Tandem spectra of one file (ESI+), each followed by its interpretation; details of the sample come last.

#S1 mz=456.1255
Low abundance (<8%): m/z 115.039 143.064 297.090 335.107
Less abundant (8-33%): m/z 70.063 [C4H8N+] 91.053 [C7H7+] 122.026 [C3H8NO2S+] 148.075 [C9H10NO+] 176.071 [C10H10NO2+] 202.033 217.064 220.043 [C11H10NO2S+]
Abundant (>33%): m/z 114.036 [C5H8NS+] 160.042 [C6H10NO2S+]
Tentatively benzylpenicilloyl-cysteine, CC1(C)SC(C(NC(=O)Cc2ccccc2)C(=O)NC(CS)C(=O)O)NC1C(=O)O or a related isomer (C19H25N3O6S2, [M+H]+). Likely class: Carboxylic acids and derivatives. Eluted at 4.8 min.
Possible structures for C19H25N3O6S2 [M+H]+ (probability): benzylpenicilloyl-cysteine, CC1(C)SC(C(NC(=O)Cc2ccccc2)C(=O)NC(CS)C(=O)O)NC1C(=O)O (0.59) | other (0.41)

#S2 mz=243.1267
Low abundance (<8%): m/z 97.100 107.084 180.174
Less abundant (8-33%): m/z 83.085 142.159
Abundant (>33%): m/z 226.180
Small ions: 142.159 C9H20N+, 97.100 C7H13+, 83.085 C6H11+. Eluted at 7.7 min.

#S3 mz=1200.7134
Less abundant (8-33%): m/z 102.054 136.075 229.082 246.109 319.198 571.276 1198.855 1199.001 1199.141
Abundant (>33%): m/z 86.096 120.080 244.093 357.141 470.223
Small ions: 120.080 C8H10N+, 102.054 C4H8NO2+, 86.096 C5H12N+. Possible markers: 120.080 (phenylalanine immonium), 86.096 (leucine or isoleucine immonium). Eluted at 9.2 min.

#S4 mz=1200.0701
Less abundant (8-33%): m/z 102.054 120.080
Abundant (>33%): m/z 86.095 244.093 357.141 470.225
Small ions: 120.080 C8H10N+, 102.054 C4H8NO2+, 86.095 C5H12N+. Possible markers: 120.080 (phenylalanine immonium), 86.095 (leucine or isoleucine immonium). Eluted at 9.2 min.

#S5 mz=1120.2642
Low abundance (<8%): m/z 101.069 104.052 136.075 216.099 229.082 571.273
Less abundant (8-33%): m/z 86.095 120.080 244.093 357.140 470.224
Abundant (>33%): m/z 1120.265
Small ions: 120.080 C8H10N+, 101.069 C4H9N2O+, 86.095 C5H12N+. Possible markers: 120.080 (phenylalanine immonium), 86.095 (leucine or isoleucine immonium). Eluted at 9.2 min.

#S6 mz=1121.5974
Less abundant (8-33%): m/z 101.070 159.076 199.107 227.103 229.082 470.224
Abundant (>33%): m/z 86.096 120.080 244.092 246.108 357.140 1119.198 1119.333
Small ions: 120.080 C8H10N+, 101.070 C4H9N2O+, 86.096 C5H12N+. Possible markers: 120.080 (phenylalanine immonium), 86.096 (leucine or isoleucine immonium). Eluted at 9.3 min.

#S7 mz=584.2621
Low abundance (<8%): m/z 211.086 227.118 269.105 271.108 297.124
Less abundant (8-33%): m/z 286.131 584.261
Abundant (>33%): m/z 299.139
Candidate ion formulas, none certain: C28H43NO10P+ (score 0.08, explains 100%). Eluted at 17.0 min.

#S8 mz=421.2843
Low abundance (<8%): m/z 85.100 [C6H13+]
Less abundant (8-33%): m/z 149.023 321.160 [C20H21N2O2+ (loss of C7H16)] 421.285 [C27H37N2O2+ precursor]
Abundant (>33%): m/z 251.082 [C15H11N2O2+ (loss of C12H26)]
Ion C27H37N2O2+, likely [M+H]+ of C27H36N2O2; structure open. This scan alone may not settle the call. Eluted at 18.7 min.
Possible structures for C27H36N2O2 [M+H]+ (probability): 1-(2-ethylhexylamino)-4-(pentylamino)anthracene-9,10-dione, CCCCCNc1ccc(NCC(CC)CCCC)c2c1C(=O)c1ccccc1C2=O (0.09) | CCCCCCCCNc1ccc(NCCCCC)c2c1C(=O)c1ccccc1C2=O (in silico) (0.07) | other (0.84)

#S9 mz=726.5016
Low abundance (<8%): m/z 86.095 [C5H12N+]
Less abundant (8-33%): m/z 726.502 [C40H73NO8P+ precursor]
Abundant (>33%): m/z 184.073
Ion C40H73NO8P+, likely [M+H]+ of C40H72NO8P; structure open. Likely class: Glycerophospholipids. Eluted at 20.6 min.

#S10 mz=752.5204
Low abundance (<8%): m/z 81.068 [C6H9+] 95.084 [C7H11+] 97.100 109.101 121.100 124.999 185.076 237.222 547.473 569.454 752.519 [C40H76NNaO8P+ precursor]
Less abundant (8-33%): m/z 86.095 [C5H12N+]
Abundant (>33%): m/z 146.982 [C2H5NaO4P+] 184.074
Best ion formula, uncertain: C40H76NNaO8P+. Likely class: Glycerophospholipids. Eluted at 20.7 min.

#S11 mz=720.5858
Low abundance (<8%): m/z 86.095 [C5H12N+]
Less abundant (8-33%): m/z 718.572 720.587 [C40H83NO7P+ precursor]
Abundant (>33%): m/z 184.073 [C5H15NO4P+]
Ion C40H83NO7P+, likely [M+H]+ of C40H82NO7P; structure open. Eluted at 21.5 min.

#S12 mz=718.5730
Low abundance (<8%): m/z 86.095
Less abundant (8-33%): m/z 718.571 [C40H81NO7P+ precursor]
Abundant (>33%): m/z 184.073 [C5H15NO4P+]
Ion C40H81NO7P+, likely [M+H]+ of C40H80NO7P; structure open. Likely class: Glycerophospholipids. This scan alone may not settle the call. Eluted at 22.0 min.

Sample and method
Sample origin: Mus musculus
MS platform: impact II
Preparation in this study: Extracts of adherent cells and conditioned media analysed by LC-MS/MS on a Bruker impact II qTOF.
Run details: treatment: unexposed control; material: cells; strain: RAW264.7; time: 24 h post exposure
Title: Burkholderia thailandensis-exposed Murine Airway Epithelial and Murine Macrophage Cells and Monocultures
